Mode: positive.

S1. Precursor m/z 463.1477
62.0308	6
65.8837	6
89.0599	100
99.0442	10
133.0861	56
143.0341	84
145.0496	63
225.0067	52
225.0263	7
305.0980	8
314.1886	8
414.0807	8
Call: Tentatively O=C(O)CC(C(=O)OCCOCCOCCOCCOCCOCCO)S(=O)(=O)O or a related isomer (C16H30O13S, [M+H]+). tR 1.5 min.
Peak formulas, by exact mass: 89.0599 C4H9O2+ | 99.0442 C5H7O2+ | 143.0341 C6H7O4+ | 145.0496 C6H9O4+ | 225.0067 C6H9O7S+
Chance of each structure for C16H30O13S [M+H]+: O=C(O)CC(C(=O)OCCOCCOCCOCCOCCOCCO)S(=O)(=O)O: 0.32 | O=C(CC(C(=O)O)S(=O)(=O)O)OCCOCCOCCOCCOCCOCCO (in silico): 0.03 | other: 0.65

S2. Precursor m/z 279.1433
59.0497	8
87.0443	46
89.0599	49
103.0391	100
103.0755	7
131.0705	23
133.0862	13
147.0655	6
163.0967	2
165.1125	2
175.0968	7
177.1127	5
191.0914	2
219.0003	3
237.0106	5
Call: C12H23O7+; most likely C12H22O7 as [M+H]+. No structure assigned. tR 1.8 min.
Peak formulas, by exact mass: 59.0497 C3H7O+ | 87.0443 C4H7O2+ | 89.0599 C4H9O2+ | 103.0391 C4H7O3+ | 103.0755 C5H11O2+ | 131.0705 C6H11O3+ | 147.0655 C6H11O4+ | 175.0968 C8H15O4+
Chance of each structure for C12H22O7 [M+H]+: 1,4,7,10,13,16-hexaoxacyclooctadecan-2-one, O=C1COCCOCCOCCOCCOCCO1: 0.44 | C1=COCCOOCCOCCOCCOCCO1 (in silico): 0.03 | other: 0.53

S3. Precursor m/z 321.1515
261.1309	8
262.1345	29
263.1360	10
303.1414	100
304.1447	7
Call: Tentative composition C12H26NaO8+. tR 1.8 min.
Peak formulas, by exact mass: 261.1309 C10H22NaO6+ (loss of C2H4O2) | 303.1414 C12H24NaO7+ (loss of H2O)

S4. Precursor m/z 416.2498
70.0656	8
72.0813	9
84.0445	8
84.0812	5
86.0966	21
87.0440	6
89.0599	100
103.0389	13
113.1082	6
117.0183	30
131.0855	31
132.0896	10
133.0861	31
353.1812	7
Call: C18H34N5O6+; most likely C18H33N5O6 as [M+H]+. No structure assigned. This scan alone may not settle the call. tR 2.0 min.
Peak formulas, by exact mass: 70.0656 C4H8N+ | 72.0813 C4H10N+ | 84.0445 C4H6NO+ | 84.0812 C5H10N+ | 86.0966 C5H12N+ | 87.0440 C4H7O2+ | 89.0599 C4H9O2+ | 103.0389 C4H7O3+ | 113.1082 C6H13N2+ | 117.0183 C4H5O4+ | 131.0855 C10H11+ | 353.1812 C16H25N4O5+ (loss of C2H9NO)

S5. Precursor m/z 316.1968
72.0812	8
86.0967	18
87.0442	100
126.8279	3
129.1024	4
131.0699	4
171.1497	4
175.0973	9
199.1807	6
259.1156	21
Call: Tentative composition C12H30NO8+. This ion alone may not settle the call. tR 2.0 min.
Peak formulas, by exact mass: 72.0812 C4H10N+ | 86.0967 C5H12N+ | 87.0442 C4H7O2+ | 131.0699 C6H11O3+

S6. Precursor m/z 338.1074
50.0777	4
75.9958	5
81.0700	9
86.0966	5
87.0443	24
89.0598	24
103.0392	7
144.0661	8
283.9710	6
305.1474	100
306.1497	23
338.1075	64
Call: By mass alone: 144.0661 C6H10NO3+, 103.0392 C4H7O3+, 89.0598 C4H9O2+, 87.0443 C4H7O2+, 81.0700 C6H9+. Often a marker: 89.0598 (polyethylene glycol unit); isomers are possible. No confident formula. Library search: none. tR 2.0 min.

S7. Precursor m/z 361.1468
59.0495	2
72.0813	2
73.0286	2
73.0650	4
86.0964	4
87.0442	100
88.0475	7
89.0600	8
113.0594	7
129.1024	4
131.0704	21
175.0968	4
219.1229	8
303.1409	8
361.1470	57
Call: Tentative composition C14H26NaO9+. tR 2.0 min.
Peak formulas, by exact mass: 87.0442 C4H7O2+ | 89.0600 C4H9O2+ | 113.0594 C6H9O2+ | 131.0704 C6H11O3+ | 175.0968 C8H15O4+ | 219.1229 C10H19O5+ | 303.1409 C12H24NaO7+ (loss of C2H2O2) | 361.1470 C14H26NaO9+ precursor
Chance of each structure for C14H26O9 [M+Na]+: CC(=O)OCCOCCOCCOCCOCCOCC(=O)O: 0.48 | other: 0.52

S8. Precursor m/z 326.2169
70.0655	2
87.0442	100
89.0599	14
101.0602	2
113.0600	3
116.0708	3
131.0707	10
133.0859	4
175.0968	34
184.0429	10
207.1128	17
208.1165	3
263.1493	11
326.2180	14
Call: C14H32NO7+; most likely C14H28O7 as [M+NH4]+. No structure assigned. tR 2.0 min.
Peak formulas, by exact mass: 87.0442 C4H7O2+ | 89.0599 C4H9O2+ | 131.0707 C6H11O3+ | 175.0968 C8H15O4+ | 263.1493 C12H23O6+ (loss of C2H9NO) | 326.2180 C14H32NO7+ precursor
Chance of each structure for C14H28O7 [M+NH4]+: CCOCCOCCOCCOCCOCCOC(C)=O: 0.13 | CCOC(COCCOCCOCCOC(C)=O)OCC (in silico): 0.04 | 21-Crown-7, C1COCCOCCOCCOCCOCCOCCO1: 0.03 | other: 0.80

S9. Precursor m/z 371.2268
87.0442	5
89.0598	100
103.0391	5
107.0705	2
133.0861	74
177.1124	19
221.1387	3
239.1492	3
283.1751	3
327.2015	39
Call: [M+H]+ of C16H34O9; best candidate, uncertain: Octaethylene glycol, OCCOCCOCCOCCOCCOCCOCCOCCO. Class: Organooxygen compounds. tR 2.2 min.
Peak formulas, by exact mass: 87.0442 C4H7O2+ | 89.0598 C4H9O2+ | 103.0391 C4H7O3+ | 327.2015 C14H31O8+ (loss of C2H4O)
Chance of each structure for C16H34O9 [M+H]+: Octaethylene glycol, OCCOCCOCCOCCOCCOCCOCCOCCO: 0.64 | other: 0.36

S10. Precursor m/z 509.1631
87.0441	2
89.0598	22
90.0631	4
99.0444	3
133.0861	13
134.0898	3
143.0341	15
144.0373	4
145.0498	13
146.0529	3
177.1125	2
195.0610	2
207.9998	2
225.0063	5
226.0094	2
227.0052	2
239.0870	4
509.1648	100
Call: By mass alone: 145.0498 C6H9O4+, 143.0341 C6H7O4+, 99.0444 C5H7O2+, 89.0598 C4H9O2+, 87.0441 C4H7O2+. Often a marker: 89.0598 (polyethylene glycol unit); isomers are possible. No confident formula. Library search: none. tR 2.2 min.

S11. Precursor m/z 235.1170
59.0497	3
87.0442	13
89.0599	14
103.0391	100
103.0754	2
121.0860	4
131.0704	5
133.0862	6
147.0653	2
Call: C10H19O6+; most likely C10H18O6 as [M+H]+. No structure assigned. tR 2.3 min.
Peak formulas, by exact mass: 87.0442 C4H7O2+ | 89.0599 C4H9O2+ | 103.0391 C4H7O3+ | 131.0704 C6H11O3+
Chance of each structure: O=C1COCCOCCOCCOCCO1 as [M+H]+ (in silico): 0.12 | O=C(CO)OCCOCCOCCOCCO as [M+H-H2O]+: 0.05 | other: 0.83

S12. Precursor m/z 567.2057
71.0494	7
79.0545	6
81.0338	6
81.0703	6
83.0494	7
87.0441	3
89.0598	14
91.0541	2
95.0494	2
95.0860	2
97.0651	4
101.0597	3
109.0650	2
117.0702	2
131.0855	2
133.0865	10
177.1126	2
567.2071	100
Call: By mass alone: 131.0855 C10H11+, 117.0702 C9H9+, 109.0650 C7H9O+, 101.0597 C5H9O2+, 97.0651 C6H9O+, 95.0860 C7H11+, 95.0494 C6H7O+, 91.0541 C7H7+, 89.0598 C4H9O2+, 87.0441 C4H7O2+, 83.0494 C5H7O+, 81.0703 C6H9+, 81.0338 C5H5O+, 79.0545 C6H7+, 71.0494 C4H7O+. Often a marker: 89.0598 (polyethylene glycol unit); isomers are possible. No confident formula. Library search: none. tR 2.3 min.

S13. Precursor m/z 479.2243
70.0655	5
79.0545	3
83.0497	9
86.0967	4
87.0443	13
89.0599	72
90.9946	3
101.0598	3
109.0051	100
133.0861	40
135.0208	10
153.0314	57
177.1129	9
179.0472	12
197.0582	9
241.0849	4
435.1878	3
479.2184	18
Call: Tentative composition C18H40O12P+. tR 2.3 min.
Peak formulas, by exact mass: 83.0497 C5H7O+ | 87.0443 C4H7O2+ | 89.0599 C4H9O2+ | 109.0051 C2H6O3P+ | 135.0208 C4H8O3P+ | 153.0314 C4H10O4P+ | 179.0472 C6H12O4P+ | 197.0582 C6H14O5P+

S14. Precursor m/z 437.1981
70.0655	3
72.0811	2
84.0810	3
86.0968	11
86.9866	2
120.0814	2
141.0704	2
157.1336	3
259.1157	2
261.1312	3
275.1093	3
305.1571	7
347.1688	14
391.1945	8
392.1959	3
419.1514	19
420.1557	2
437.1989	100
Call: Mass differences fit CH2O2 to 391.1945, C5H8O4 to 305.1571. By mass alone: 157.1336 C8H17N2O+, 141.0704 C11H9+, 120.0814 C8H10N+, 86.0968 C5H12N+, 84.0810 C5H10N+, 72.0811 C4H10N+, 70.0655 C4H8N+. Often a marker: 86.0968 (leucine or isoleucine immonium), 70.0655 (proline immonium); isomers are possible. No confident formula. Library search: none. tR 2.3 min.

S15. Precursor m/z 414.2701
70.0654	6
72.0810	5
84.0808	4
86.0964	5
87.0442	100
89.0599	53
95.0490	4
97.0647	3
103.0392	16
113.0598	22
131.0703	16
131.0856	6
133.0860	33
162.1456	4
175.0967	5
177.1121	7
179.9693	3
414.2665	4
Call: Tentative formulas, best first: C18H40NO9+ (score 0.53, explains 91%). Under C18H40NO9+: fragments: 175.0967 C8H15O4+, 131.0856 C10H11+, 131.0703 C6H11O3+, 113.0598 C6H9O2+, 103.0392 C4H7O3+, 89.0599 C4H9O2+, 87.0442 C4H7O2+. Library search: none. tR 2.3 min.

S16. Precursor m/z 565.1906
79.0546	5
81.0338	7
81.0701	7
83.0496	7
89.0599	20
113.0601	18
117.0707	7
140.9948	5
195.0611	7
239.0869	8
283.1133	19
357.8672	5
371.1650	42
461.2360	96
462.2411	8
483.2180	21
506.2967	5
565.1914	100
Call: Tentative composition C25H34NaO13+. This scan alone may not settle the call. tR 2.4 min.

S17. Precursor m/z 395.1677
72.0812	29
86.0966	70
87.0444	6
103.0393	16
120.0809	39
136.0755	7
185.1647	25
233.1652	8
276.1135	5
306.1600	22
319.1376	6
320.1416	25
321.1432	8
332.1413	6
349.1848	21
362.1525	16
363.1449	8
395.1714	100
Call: By mass alone: 136.0755 C8H10NO+, 120.0809 C8H10N+, 103.0393 C4H7O3+, 87.0444 C4H7O2+, 86.0966 C5H12N+, 72.0812 C4H10N+. Often a marker: 120.0809 (phenylalanine immonium), 86.0966 (leucine or isoleucine immonium); isomers are possible. No confident formula. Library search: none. tR 2.4 min.

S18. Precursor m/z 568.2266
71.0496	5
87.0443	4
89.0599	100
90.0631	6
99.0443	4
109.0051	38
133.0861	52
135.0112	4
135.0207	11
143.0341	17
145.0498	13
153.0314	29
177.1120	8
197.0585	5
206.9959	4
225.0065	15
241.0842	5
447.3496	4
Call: Tentative composition C20H42NO15S+. This ion alone may not settle the call. tR 2.4 min.
Peak formulas, by exact mass: 71.0496 C4H7O+ | 87.0443 C4H7O2+ | 89.0599 C4H9O2+ | 143.0341 C6H7O4+ | 145.0498 C6H9O4+ | 225.0065 C6H9O7S+

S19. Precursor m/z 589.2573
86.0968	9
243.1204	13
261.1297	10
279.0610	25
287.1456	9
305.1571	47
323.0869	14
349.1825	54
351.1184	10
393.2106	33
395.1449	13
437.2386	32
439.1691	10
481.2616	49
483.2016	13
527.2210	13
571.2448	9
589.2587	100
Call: Tentative formulas, best first: C30H41N2O8S+ (score 0.53, explains 92%). Under C30H41N2O8S+: peaks explained: 527.2210 C28H35N2O6S+, 483.2016 C27H31O8+, 439.1691 C24H27N2O4S+, 395.1449 C18H23N2O8+, 393.2106 C22H33O4S+, 351.1184 C16H19N2O7+, 349.1825 C20H29O3S+, 305.1571 C18H25O2S+, 279.0610 C12H11N2O6+, 243.1204 C16H19S+, 86.0968 C5H12N+. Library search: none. tR 2.4 min.

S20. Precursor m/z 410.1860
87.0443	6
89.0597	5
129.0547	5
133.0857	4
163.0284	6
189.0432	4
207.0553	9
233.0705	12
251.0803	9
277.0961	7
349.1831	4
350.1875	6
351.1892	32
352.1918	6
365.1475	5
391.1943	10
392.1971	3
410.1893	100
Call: By mass alone: 129.0547 C6H9O3+, 89.0597 C4H9O2+, 87.0443 C4H7O2+. No confident formula. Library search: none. tR 2.5 min.

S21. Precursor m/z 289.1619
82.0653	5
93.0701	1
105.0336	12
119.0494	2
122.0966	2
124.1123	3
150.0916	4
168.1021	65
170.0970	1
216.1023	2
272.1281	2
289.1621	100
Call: Composition C12H26NaO6+; not identified further. This ion alone may not settle the call. tR 2.5 min.

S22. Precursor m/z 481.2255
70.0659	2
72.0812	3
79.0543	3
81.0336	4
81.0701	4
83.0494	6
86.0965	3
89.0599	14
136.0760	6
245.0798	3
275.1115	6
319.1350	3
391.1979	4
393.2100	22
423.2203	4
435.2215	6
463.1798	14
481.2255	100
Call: Mass differences fit CH2O2 to 435.2215. By mass alone: 136.0760 C8H10NO+, 89.0599 C4H9O2+, 86.0965 C5H12N+, 83.0494 C5H7O+, 81.0701 C6H9+, 81.0336 C5H5O+, 79.0543 C6H7+, 72.0812 C4H10N+. Often a marker: 136.0760 (tyrosine immonium), 89.0599 (polyethylene glycol unit); isomers are possible. No confident formula. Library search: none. tR 2.5 min.

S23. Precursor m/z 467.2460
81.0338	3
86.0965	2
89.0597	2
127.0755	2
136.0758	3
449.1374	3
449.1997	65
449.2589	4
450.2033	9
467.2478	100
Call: Tentative composition C19H40NaO11+. This ion alone may not settle the call. tR 2.5 min.

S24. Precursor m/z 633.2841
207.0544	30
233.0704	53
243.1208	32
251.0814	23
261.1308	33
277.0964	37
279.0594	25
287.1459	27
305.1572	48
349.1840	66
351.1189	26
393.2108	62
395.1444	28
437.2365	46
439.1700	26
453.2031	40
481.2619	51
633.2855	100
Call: No confident formula. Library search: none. tR 2.5 min.

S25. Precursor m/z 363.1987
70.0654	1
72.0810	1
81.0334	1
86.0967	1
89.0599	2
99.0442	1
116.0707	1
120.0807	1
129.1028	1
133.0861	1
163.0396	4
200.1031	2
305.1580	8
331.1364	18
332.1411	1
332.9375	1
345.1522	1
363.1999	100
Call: Tentative composition C15H32NaO8+. This ion alone may not settle the call. tR 2.5 min.

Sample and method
Source: Homo sapiens
Instrument: Q Exactive
Run details: material: feces; extract: 50% methanol; swab type: S1; method: C18 RP-UHPLC Q Exactive positive
Title: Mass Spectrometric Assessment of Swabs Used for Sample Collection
Tags: Swab, metabolomics, GNPS, feces
Repository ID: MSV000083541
